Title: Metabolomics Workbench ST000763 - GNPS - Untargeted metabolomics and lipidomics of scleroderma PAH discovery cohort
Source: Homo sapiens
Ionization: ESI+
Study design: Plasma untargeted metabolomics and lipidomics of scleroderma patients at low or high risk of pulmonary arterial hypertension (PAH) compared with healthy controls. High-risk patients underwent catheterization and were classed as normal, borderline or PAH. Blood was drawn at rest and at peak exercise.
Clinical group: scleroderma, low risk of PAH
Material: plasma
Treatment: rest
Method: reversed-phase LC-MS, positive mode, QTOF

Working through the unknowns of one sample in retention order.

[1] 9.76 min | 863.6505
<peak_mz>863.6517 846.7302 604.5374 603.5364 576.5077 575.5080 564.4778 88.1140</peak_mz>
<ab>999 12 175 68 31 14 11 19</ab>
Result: Best ion formula, uncertain: C53H92KO6+.
Peak formulas, by exact mass: 575.5080: C37H67O4+; 576.5077: C39H69K+•; 603.5364: C39H71O4+; 604.5374: C41H73K+•; 863.6517: C53H92KO6+ precursor

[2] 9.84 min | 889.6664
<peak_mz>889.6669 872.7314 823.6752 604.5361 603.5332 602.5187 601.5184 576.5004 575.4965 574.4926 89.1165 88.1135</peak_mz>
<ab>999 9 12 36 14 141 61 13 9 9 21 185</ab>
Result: Best ion formula, uncertain: C55H94KO6+. Another ion of the same compound would help confirm this. Confidence 0.78.
Peak formulas, by exact mass: 575.4965: C39H68K+; 601.5184: C39H69O4+; 602.5187: C41H71K+•; 603.5332: C39H71O4+; 604.5361: C41H73K+•; 889.6669: C55H94KO6+ precursor

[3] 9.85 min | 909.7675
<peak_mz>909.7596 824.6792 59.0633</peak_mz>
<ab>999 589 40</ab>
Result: Best ion formula, uncertain: C57H101N2O6+. Another ion of the same compound would help confirm this. Confidence 0.59.
Peak formulas, by exact mass: 824.6792: C52H90NO6+ (loss of C5H11N); 909.7596: C57H101N2O6+ precursor

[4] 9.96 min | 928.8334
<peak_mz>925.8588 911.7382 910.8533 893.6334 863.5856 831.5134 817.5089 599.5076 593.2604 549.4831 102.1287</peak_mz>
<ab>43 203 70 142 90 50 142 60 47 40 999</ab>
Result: Best ion formula, uncertain: C59H110NO6+. A better scan would help confirm this. Confidence 0.86.
Peak formulas, by exact mass: 599.5076: C39H67O4+

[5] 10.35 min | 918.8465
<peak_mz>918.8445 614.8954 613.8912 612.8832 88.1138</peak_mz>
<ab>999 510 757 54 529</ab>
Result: Best ion formula, uncertain: C58H112NO6+. A better scan would help confirm this. Some main peaks are unassigned, so the spectrum may be mixed.

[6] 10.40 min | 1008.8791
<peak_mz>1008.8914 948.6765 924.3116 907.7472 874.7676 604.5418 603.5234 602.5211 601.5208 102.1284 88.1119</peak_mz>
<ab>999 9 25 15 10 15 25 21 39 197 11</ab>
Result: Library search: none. Formula: undetermined. By mass alone: 102.1284 C6H16N+, 88.1119 C5H14N+.

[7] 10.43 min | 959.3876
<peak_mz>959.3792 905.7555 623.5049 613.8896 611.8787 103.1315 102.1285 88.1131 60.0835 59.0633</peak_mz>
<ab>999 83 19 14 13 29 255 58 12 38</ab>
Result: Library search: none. Formula: undetermined. By mass alone: 102.1285 C6H16N+, 88.1131 C5H14N+.

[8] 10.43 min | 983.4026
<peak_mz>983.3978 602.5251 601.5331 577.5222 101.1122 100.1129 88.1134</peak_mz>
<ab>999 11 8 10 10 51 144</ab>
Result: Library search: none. Formula: undetermined. By mass alone: 100.1129 C6H14N+, 88.1134 C5H14N+.

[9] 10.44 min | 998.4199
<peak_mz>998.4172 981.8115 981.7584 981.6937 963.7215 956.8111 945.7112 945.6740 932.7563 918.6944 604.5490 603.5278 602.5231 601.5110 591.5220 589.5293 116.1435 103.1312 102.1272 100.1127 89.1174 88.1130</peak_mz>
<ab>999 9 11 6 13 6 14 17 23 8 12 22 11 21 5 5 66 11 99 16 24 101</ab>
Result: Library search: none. Formula: undetermined. By mass alone: 116.1435 C7H18N+, 102.1272 C6H16N+, 100.1127 C6H14N+, 88.1130 C5H14N+.

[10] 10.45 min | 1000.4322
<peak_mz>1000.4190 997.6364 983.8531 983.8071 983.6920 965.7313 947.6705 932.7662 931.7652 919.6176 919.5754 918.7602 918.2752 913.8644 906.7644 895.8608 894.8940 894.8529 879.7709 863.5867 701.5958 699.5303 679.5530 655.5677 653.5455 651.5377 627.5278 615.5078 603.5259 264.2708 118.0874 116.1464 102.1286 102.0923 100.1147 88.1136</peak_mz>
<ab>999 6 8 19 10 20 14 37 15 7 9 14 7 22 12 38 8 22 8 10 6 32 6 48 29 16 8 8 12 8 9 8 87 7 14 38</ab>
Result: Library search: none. Formula: undetermined. By mass alone: 118.0874 C5H12NO2+, 102.1286 C6H16N+, 102.0923 C5H12NO+.

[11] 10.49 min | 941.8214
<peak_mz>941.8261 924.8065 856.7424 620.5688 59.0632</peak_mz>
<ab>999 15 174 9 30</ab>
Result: Best ion formula, uncertain: C59H109N2O6+. Another ion of the same compound would help confirm this. Confidence 0.62.
Peak formulas, by exact mass: 856.7424: C54H98NO6+ (loss of C5H11N); 924.8065: C59H106NO6+ (loss of NH3); 941.8261: C59H109N2O6+ precursor

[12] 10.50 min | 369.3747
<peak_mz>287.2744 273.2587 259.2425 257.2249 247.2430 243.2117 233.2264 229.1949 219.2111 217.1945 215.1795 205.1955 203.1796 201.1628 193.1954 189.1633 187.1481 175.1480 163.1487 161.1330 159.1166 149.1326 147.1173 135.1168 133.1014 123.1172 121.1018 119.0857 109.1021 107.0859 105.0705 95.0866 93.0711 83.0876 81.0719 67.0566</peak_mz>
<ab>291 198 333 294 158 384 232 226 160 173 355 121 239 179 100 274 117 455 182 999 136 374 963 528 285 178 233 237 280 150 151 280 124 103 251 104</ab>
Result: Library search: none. Candidate ion formulas, none certain: C24H49O2+ (score 0.23, explains 59%). By mass alone: 163.1487 C12H19+, 161.1330 C12H17+, 159.1166 C12H15+, 149.1326 C11H17+, 147.1173 C11H15+, 135.1168 C10H15+, 133.1014 C10H13+, 123.1172 C9H15+, 121.1018 C9H13+, 119.0857 C9H11+, 109.1021 C8H13+, 107.0859 C8H11+, 105.0705 C8H9+, 95.0866 C7H11+, 93.0711 C7H9+.

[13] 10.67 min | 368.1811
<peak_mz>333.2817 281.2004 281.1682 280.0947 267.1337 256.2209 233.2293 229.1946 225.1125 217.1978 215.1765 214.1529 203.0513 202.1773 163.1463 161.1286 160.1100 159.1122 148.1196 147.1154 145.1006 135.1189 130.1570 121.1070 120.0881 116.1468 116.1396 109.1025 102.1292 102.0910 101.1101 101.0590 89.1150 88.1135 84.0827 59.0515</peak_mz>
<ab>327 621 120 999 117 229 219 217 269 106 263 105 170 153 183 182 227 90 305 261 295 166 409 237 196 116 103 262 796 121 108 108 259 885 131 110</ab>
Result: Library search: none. Formula: undetermined. By mass alone: 109.1025 C8H13+, 102.1292 C6H16N+.

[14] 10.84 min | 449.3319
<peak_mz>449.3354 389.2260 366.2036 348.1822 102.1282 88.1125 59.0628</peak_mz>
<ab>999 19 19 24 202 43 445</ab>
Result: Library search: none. Formula: undetermined. By mass alone: 102.1282 C6H16N+, 88.1125 C5H14N+.

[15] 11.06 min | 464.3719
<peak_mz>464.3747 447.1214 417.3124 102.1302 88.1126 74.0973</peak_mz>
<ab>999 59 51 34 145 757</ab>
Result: Best ion formula, uncertain: C28H50NO4+. Likely class: Steroids and steroid derivatives. Confidence 0.76.
Peak formulas, by exact mass: 74.0973: C4H12N+; 88.1126: C5H14N+; 464.3747: C28H50NO4+ precursor

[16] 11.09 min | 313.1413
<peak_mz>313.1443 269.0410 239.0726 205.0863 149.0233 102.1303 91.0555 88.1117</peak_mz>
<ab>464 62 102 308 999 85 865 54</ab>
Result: Likely Benzyl butyl phthalate, CCCCOC(=O)c1ccccc1C(=O)OCc1ccccc1 or a close isomer (C19H20O4, [M+H]+). Likely class: Benzene and substituted derivatives. Confidence 0.79.
Possible structures for C19H20O4 [M+H]+ (probability): Benzyl butyl phthalate, CCCCOC(=O)c1ccccc1C(=O)OCc1ccccc1 0.44; none of these 0.56
Peak formulas, by exact mass: 91.0555: C7H7+; 149.0233: C8H5O3+; 205.0863: C12H13O3+; 239.0726: C15H11O3+ (loss of C4H10O); 313.1443: C19H21O4+ precursor
